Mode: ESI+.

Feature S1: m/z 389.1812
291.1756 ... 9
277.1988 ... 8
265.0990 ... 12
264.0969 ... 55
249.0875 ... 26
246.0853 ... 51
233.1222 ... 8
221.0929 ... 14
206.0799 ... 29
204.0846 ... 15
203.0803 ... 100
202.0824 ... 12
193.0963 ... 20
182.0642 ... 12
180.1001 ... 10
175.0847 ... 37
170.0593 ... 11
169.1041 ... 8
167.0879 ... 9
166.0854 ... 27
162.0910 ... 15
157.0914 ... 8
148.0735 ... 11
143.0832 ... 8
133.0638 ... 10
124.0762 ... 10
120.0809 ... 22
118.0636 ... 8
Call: Best ion formula, uncertain: C19H25N4O5+. Estimated probability 0.54. Observed at 4.7 min.
Assigned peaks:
- 118.0636 C8H8N+
- 120.0809 C8H10N+
- 124.0762 C7H10NO+
- 133.0638 C9H9O+
- 148.0735 C7H8N4+•
- 162.0910 C10H12NO+
- 166.0854 C9H12NO2+
- 170.0593 C11H8NO+
- 193.0963 C10H13N2O2+
- 202.0824 C7H12N3O4+
- 203.0803 C11H11N2O2+
- 206.0799 C11H12NO3+
- 221.0929 C14H11N3+•
- 233.1222 C8H17N4O4+
- 246.0853 C12H12N3O3+
- 249.0875 C12H13N2O4+
- 264.0969 C12H14N3O4+

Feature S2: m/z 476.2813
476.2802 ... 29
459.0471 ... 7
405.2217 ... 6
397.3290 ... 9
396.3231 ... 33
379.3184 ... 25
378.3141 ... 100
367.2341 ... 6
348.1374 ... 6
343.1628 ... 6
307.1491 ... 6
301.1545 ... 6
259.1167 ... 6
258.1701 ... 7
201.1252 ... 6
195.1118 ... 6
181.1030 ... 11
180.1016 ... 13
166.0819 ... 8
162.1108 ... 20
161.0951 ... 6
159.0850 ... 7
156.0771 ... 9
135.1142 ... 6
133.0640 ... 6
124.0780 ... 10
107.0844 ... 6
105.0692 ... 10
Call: Best ion formula, uncertain: C27H42NO4S+. Estimated probability 0.54. Observed at 5.5 min.
Assigned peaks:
- 105.0692 C8H9+
- 107.0844 C8H11+
- 133.0640 C9H9O+
- 161.0951 C11H13O+
- 162.1108 C7H16NO3+
- 180.1016 C10H14NO2+
- 181.1030 C11H17S+
- 258.1701 C13H24NO4+
- 378.3141 C27H40N+
- 396.3231 C27H42NO+
- 405.2217 C27H33OS+
- 476.2802 C27H42NO4S+ precursor

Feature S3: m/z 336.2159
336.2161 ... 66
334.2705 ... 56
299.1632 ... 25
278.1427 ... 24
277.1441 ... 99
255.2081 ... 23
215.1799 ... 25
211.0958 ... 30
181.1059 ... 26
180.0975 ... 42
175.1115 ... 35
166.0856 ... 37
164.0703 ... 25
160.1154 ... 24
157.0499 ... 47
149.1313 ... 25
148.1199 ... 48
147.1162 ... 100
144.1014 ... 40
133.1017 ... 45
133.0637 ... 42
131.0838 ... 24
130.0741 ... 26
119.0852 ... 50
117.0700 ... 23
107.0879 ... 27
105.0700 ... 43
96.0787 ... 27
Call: Best ion formula, uncertain: C19H30NO4+. Observed at 5.6 min.

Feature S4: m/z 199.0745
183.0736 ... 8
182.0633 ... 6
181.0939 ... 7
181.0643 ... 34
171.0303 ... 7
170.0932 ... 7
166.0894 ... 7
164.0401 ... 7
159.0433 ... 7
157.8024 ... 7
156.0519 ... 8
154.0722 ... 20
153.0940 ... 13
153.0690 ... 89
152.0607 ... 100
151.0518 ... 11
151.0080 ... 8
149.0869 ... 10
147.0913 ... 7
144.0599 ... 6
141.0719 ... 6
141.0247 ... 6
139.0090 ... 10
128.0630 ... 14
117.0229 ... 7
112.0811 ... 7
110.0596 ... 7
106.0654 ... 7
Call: Likely formula C13H10O2 ([M+H]+, ion C13H11O2+). Estimated probability 0.80. Observed at 5.0 min.
Structure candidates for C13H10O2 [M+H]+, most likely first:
- 4-phenylbenzoic-acid, O=C(O)c1ccc(-c2ccccc2)cc1: 0.06
- O=C1c2ccccc2C2=CC=CCC12O (in silico): 0.04
- none of these: 0.90
Assigned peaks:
- 152.0607 C12H8+•
- 153.0690 C12H9+
- 159.0433 C10H7O2+
- 181.0643 C13H9O+

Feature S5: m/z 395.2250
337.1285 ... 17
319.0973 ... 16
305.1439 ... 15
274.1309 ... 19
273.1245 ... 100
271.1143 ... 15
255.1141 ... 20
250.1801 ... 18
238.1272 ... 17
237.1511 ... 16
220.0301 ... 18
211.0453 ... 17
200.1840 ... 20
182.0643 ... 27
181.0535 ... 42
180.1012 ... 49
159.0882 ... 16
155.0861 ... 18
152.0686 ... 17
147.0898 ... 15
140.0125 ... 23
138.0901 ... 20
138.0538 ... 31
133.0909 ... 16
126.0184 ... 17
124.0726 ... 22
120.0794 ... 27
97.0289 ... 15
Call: Small ions: 126.0184 C5H4NO3+, 97.0289 C5H5O2+. Observed at 4.5 min.

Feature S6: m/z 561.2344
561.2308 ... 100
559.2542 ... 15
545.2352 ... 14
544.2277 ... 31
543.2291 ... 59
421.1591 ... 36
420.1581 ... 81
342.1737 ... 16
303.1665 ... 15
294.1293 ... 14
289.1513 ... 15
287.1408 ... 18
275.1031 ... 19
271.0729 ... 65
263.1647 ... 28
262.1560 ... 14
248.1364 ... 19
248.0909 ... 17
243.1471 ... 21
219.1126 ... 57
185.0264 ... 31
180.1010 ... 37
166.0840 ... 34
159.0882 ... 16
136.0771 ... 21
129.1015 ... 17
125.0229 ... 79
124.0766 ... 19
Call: Not annotated. Observed at 5.0 min.

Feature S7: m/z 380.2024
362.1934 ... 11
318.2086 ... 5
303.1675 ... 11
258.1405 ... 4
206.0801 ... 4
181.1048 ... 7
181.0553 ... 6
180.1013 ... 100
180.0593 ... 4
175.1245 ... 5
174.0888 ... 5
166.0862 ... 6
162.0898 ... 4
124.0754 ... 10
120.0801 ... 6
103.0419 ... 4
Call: Ranked ion formulas (unconfirmed): C17H35NO4PS+ (84% of fragment height). Small ions: 120.0801 C8H10N+. Observed at 4.5 min.

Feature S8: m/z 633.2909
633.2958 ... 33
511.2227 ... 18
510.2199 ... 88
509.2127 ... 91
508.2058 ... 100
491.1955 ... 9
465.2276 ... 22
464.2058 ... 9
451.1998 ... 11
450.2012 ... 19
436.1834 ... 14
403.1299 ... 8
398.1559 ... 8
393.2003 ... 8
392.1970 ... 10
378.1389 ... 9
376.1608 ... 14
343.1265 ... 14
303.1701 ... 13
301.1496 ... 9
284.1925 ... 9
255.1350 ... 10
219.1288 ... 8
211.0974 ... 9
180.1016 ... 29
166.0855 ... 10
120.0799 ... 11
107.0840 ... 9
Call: Best ion formula, uncertain: C34H41N4O8+. Estimated probability 0.59. Observed at 5.3 min.
Assigned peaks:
- 120.0799 C8H10N+
- 166.0855 C9H12NO2+
- 180.1016 C10H14NO2+
- 211.0974 C12H11N4+
- 301.1496 C12H21N4O5+
- 303.1701 C17H23N2O3+
- 343.1265 C18H19N2O5+
- 376.1608 C19H24N2O6+•
- 393.2003 C20H29N2O6+
- 436.1834 C24H26N3O5+
- 450.2012 C25H28N3O5+
- 451.1998 C29H27N2O3+
- 464.2058 C27H30NO6+
- 491.1955 C31H27N2O4+
- 508.2058 C27H30N3O7+
- 509.2127 C29H33O8+
- 510.2199 C27H32N3O7+
- 633.2958 C34H41N4O8+ precursor

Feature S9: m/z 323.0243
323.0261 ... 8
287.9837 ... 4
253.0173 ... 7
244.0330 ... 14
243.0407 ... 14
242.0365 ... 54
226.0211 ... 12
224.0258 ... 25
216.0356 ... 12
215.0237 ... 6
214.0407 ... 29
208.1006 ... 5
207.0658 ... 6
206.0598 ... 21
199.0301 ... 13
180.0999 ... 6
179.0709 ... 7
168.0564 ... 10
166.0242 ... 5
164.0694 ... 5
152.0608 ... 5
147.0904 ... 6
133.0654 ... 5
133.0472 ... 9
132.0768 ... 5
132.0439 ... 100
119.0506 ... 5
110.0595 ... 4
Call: [M+H]+ of C14H11ClN2O3S; a weak lead is NS(=O)(=O)c1cc(C2NC(=O)c3ccccc32)ccc1Cl or something close to it. Estimated probability 0.50. Observed at 4.7 min.
Structure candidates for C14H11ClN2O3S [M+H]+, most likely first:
- NS(=O)(=O)c1cc(C2NC(=O)c3ccccc32)ccc1Cl: 0.40
- none of these: 0.60
Assigned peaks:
- 110.0595 C6H8NO+
- 132.0439 C8H6NO+
- 164.0694 C9H10NO2+
- 199.0301 C13H8Cl+
- 206.0598 C14H8NO+
- 214.0407 C13H9ClN+
- 215.0237 C13H8ClO+
- 216.0356 C11H8N2OS+•
- 224.0258 C14H7ClN+
- 226.0211 C11H11ClOS+•
- 242.0365 C14H9ClNO+
- 253.0173 C11H10ClN2OS+
- 323.0261 C14H12ClN2O3S+ precursor

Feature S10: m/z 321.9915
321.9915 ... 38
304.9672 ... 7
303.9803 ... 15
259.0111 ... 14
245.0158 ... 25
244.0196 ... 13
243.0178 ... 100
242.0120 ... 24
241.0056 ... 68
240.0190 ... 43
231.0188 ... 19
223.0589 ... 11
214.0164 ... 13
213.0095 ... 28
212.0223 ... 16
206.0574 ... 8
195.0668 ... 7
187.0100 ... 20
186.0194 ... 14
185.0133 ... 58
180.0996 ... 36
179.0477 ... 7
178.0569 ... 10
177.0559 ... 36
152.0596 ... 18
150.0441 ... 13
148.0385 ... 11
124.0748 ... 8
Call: Likely formula C14H8ClNO4S ([M+H]+, ion C14H9ClNO4S+). Observed at 4.3 min.

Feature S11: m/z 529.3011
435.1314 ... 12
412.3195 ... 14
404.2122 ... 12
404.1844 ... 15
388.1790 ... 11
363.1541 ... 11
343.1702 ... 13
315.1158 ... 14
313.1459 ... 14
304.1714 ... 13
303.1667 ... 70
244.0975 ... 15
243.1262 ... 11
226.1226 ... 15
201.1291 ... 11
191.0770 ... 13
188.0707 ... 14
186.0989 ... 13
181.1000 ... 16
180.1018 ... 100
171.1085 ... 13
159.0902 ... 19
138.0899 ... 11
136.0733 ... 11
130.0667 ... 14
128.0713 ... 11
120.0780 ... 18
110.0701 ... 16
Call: Small ions: 110.0701 C5H8N3+. Commonly read as 110.0701 (histidine immonium), though other structures fit. Observed at 4.7 min.

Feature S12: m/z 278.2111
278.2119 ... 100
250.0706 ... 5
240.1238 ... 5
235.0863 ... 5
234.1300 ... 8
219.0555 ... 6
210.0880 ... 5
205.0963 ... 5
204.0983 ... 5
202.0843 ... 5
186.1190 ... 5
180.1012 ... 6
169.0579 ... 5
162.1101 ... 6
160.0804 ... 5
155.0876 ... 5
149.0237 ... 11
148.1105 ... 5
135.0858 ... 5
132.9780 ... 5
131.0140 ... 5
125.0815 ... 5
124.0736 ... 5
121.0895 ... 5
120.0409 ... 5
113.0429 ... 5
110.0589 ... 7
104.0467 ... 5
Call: Likely formula C17H27NO2 ([M+H]+, ion C17H28NO2+). Observed at 5.2 min.

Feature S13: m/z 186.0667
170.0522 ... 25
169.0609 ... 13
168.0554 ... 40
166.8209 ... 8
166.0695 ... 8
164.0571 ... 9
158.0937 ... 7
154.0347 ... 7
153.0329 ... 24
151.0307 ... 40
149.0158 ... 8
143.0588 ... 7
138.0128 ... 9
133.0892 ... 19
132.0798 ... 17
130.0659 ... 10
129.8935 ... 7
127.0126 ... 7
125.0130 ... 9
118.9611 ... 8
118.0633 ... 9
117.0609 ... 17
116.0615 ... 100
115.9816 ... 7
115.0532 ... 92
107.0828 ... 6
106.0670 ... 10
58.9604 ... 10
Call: Likely formula C9H12ClNO ([M+H]+, ion C9H13ClNO+). Observed at 4.3 min.

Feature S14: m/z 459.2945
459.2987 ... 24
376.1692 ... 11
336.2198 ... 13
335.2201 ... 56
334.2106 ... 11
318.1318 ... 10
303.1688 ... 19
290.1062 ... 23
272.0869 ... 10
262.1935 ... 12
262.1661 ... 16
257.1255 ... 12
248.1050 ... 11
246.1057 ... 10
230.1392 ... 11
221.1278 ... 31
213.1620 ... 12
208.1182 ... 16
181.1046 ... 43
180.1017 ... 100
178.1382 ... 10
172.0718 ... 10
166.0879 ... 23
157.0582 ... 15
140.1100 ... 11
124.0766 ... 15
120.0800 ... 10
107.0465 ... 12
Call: Small ions: 120.0800 C8H10N+. Observed at 4.7 min.

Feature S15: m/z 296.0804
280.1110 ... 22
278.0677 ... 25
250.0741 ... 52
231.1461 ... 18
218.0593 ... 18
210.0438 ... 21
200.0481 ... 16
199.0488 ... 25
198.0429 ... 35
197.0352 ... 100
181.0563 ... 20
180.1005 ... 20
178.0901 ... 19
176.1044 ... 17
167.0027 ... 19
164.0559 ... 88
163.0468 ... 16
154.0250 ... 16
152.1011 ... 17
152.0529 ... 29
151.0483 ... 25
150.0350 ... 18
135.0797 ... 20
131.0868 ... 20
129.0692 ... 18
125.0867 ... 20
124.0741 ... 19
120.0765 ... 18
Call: Losses from the precursor: CH2O2 to 250.0741. Small ions: 129.0692 C10H9+. Observed at 4.6 min.

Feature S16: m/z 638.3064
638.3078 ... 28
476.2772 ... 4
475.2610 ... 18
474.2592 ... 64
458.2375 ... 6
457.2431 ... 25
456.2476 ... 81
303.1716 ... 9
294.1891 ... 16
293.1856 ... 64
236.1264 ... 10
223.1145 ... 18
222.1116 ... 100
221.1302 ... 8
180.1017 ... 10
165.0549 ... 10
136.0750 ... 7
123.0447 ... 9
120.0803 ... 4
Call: Likely formula C34H43N3O9 ([M+H]+, ion C34H44N3O9+). Estimated probability 0.89. Observed at 4.5 min.
Structure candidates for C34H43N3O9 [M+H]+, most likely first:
- O=C(CCc1ccc(O)c(O)c1)NCCCCN(CCCNC(=O)CCc1ccc(O)c(O)c1)C(=O)CCc1ccc(O)c(O)c1: 0.55
- O=C(CCc1ccc(O)c(O)c1)NCCCNCCCCN(C(=O)CCc1ccc(O)c(O)c1)C(=O)CCc1ccc(O)c(O)c1 (in silico): 0.03
- none of these: 0.42
Assigned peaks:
- 120.0803 C8H10N+
- 136.0750 C8H10NO+
- 165.0549 C9H9O3+
- 180.1017 C10H14NO2+
- 221.1302 C17H17+
- 222.1116 C12H16NO3+
- 236.1264 C13H18NO3+
- 293.1856 C16H25N2O3+
- 456.2476 C25H34N3O5+
- 457.2431 C23H37O9+
- 458.2375 C22H36NO9+
- 476.2772 C30H38NO4+
- 638.3078 C34H44N3O9+ precursor

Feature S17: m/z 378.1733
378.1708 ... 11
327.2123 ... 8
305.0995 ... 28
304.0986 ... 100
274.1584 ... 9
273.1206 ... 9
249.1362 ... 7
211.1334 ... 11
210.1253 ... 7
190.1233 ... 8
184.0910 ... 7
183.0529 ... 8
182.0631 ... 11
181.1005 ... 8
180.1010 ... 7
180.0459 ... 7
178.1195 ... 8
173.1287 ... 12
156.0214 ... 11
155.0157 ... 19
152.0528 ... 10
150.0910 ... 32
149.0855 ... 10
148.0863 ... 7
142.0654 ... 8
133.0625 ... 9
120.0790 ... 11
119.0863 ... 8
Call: Likely formula C20H27NO4S ([M+H]+, ion C20H28NO4S+). This scan alone may not settle the call. Estimated probability 0.76. Observed at 4.6 min.
Assigned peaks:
- 142.0654 C10H8N+
- 150.0910 C9H12NO+
- 152.0528 C8H10NS+
- 155.0157 C7H7O2S+
- 180.0459 C9H10NOS+
- 180.1010 C10H14NO2+
- 181.1005 C14H13+
- 182.0631 C9H12NOS+
- 211.1334 C12H19O3+
- 274.1584 C20H20N+
- 304.0986 C16H18NO3S+
- 378.1708 C20H28NO4S+ precursor

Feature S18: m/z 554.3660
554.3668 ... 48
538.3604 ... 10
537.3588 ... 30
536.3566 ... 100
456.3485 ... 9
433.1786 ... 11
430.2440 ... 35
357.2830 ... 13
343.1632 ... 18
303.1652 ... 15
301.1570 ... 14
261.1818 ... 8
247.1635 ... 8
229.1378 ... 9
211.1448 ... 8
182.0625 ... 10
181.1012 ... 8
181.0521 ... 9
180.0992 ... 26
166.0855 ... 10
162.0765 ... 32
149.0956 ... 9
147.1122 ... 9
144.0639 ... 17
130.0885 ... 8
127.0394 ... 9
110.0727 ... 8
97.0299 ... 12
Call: Likely formula C30H51NO8 ([M+H]+, ion C30H52NO8+). This scan alone may not settle the call. Estimated probability 0.72. Observed at 5.6 min.
Structure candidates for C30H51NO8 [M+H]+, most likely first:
- CC(CCC(=O)O)C1CCC2C3C(OC4OC(CO)C(O)C(O)C4N)CC4CC(O)CCC4(C)C3CCC12C (in silico): 0.12
- none of these: 0.88
Assigned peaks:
- 127.0394 C6H7O3+
- 144.0639 C6H10NO3+
- 149.0956 C10H13O+
- 166.0855 C9H12NO2+
- 301.1570 C22H21O+
- 343.1632 C16H25NO7+•
- 430.2440 C21H36NO8+
- 536.3566 C30H50NO7+
- 554.3668 C30H52NO8+ precursor

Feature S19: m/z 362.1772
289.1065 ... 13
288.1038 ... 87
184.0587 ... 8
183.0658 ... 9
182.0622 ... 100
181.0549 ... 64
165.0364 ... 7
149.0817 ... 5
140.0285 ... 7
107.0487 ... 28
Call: Likely formula C20H27NO3S ([M+H]+, ion C20H28NO3S+). Estimated probability 0.79. Observed at 4.8 min.
Assigned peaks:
- 107.0487 C7H7O+
- 165.0364 C9H9OS+
- 181.0549 C9H11NOS+•
- 182.0622 C9H12NOS+
- 288.1038 C16H18NO2S+

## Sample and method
Organisms in the study include: Homo sapiens, Rattus norvegicus
Instrument: maXis
Preparation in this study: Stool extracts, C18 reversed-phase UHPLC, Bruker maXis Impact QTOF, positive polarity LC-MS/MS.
Material: stool
Method: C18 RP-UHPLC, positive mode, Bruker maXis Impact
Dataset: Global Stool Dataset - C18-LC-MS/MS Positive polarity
